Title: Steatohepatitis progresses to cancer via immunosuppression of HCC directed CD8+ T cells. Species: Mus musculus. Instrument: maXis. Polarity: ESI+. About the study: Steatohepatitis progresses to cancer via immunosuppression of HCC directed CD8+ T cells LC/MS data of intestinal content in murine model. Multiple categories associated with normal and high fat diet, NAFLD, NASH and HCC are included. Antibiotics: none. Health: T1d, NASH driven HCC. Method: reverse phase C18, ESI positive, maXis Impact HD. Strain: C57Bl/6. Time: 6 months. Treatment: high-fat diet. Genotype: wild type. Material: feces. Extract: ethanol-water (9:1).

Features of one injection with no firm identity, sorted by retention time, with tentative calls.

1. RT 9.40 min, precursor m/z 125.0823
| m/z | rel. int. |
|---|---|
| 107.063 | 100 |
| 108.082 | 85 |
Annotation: The ion is C5H9N4+. This scan alone may not settle the call.

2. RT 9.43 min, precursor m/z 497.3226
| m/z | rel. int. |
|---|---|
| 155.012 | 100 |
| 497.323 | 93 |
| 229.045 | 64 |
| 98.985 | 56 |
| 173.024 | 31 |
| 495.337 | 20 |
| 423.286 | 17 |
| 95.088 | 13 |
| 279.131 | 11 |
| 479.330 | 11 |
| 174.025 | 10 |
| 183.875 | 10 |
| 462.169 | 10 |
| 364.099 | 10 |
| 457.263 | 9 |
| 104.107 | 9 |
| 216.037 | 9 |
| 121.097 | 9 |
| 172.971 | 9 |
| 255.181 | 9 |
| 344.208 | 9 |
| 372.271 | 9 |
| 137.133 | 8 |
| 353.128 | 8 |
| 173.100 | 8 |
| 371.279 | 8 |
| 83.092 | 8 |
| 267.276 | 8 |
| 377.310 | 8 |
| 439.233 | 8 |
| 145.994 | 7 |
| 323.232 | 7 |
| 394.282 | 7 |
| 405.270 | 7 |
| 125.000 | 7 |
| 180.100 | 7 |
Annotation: Small ions: 137.133 C10H17+, 121.097 C4H13N2O2+, 104.107 C5H14NO+.

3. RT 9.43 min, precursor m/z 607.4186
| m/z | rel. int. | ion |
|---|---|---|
| 165.092 | 100 | C10H13O2+ |
| 431.388 | 51 |  |
| 166.097 | 16 |  |
| 432.390 | 10 |  |
| 607.420 | 9 | C35H59O8+ precursor |
| 605.433 | 8 |  |
| 605.385 | 8 |  |
| 604.482 | 7 |  |
| 605.460 | 7 |  |
| 218.122 | 6 |  |
| 335.178 | 6 |  |
| 369.056 | 6 |  |
| 133.104 | 6 |  |
| 524.376 | 6 |  |
| 161.000 | 5 |  |
| 443.399 | 5 |  |
| 461.328 | 5 | C28H45O5+ |
| 215.179 | 5 |  |
| 233.955 | 5 |  |
| 516.323 | 5 |  |
| 571.228 | 5 |  |
| 295.206 | 5 | C21H27O+ |
| 361.177 | 5 |  |
| 371.291 | 5 |  |
| 384.202 | 5 |  |
| 243.105 | 5 |  |
| 266.143 | 5 |  |
| 575.363 | 5 |  |
| 264.200 | 5 |  |
| 318.861 | 5 |  |
| 341.122 | 5 |  |
| 412.781 | 5 |  |
| 432.253 | 5 |  |
| 544.341 | 5 |  |
| 131.086 | 5 | C10H11+ |
| 501.383 | 5 | C28H53O7+ |
Annotation: Ion formula probably C35H59O8+. This scan alone may not settle the call. Estimated probability 0.85.

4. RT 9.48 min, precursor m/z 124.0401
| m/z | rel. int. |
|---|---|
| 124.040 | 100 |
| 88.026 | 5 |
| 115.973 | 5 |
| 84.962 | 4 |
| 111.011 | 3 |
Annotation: Ion formula probably C6H6NO2+. This scan alone may not settle the call.

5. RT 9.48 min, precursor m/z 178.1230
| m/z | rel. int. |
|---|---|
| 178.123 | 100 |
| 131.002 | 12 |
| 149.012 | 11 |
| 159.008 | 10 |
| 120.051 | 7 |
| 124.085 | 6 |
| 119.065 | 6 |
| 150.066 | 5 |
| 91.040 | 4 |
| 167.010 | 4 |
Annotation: Ion formula probably C11H16NO+.

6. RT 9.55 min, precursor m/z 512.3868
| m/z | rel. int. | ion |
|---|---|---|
| 142.027 | 100 | C2H9NO4P+ |
| 369.353 | 16 | C27H45+ |
| 512.387 | 10 | C29H55NO4P+ precursor |
| 370.356 | 4 |  |
Annotation: Likely formula C29H54NO4P ([M+H]+, ion C29H55NO4P+). Class: Steroids and steroid derivatives. Estimated probability 0.81.
Ranked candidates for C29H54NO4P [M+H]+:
- CC(C)CCCC(C)C1CCC2C3CCC4CC(OP(=O)(O)OCCN)CCC4(C)C3CCC12C (in silico), p=16%
- none of these, p=84%

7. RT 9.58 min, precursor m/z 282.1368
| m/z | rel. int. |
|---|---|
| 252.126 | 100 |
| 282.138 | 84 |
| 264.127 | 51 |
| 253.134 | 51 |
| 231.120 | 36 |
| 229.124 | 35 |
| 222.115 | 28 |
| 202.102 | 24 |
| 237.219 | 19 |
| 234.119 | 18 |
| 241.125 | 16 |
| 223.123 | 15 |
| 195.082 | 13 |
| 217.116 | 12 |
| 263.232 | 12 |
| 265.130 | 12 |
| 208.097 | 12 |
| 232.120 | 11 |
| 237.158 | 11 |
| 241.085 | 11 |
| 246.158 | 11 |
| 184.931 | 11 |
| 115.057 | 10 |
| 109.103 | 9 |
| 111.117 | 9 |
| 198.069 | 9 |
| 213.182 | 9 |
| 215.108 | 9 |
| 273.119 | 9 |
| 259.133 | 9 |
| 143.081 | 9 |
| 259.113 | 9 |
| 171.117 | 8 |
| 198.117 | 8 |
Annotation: Mass differences fit H2O to 264.127. Small ions: 111.117 C8H15+, 109.103 C8H13+.

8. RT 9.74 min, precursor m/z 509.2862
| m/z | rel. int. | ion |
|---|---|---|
| 142.027 | 100 | C6H6O4+• |
| 509.288 | 87 | C29H42NaO6+ precursor |
| 369.350 | 12 |  |
| 362.258 | 4 |  |
| 507.324 | 4 |  |
| 143.032 | 4 |  |
| 486.794 | 3 |  |
Annotation: Ion formula probably C29H42NaO6+. Another ion of the same compound would help confirm this. Estimated probability 0.58.
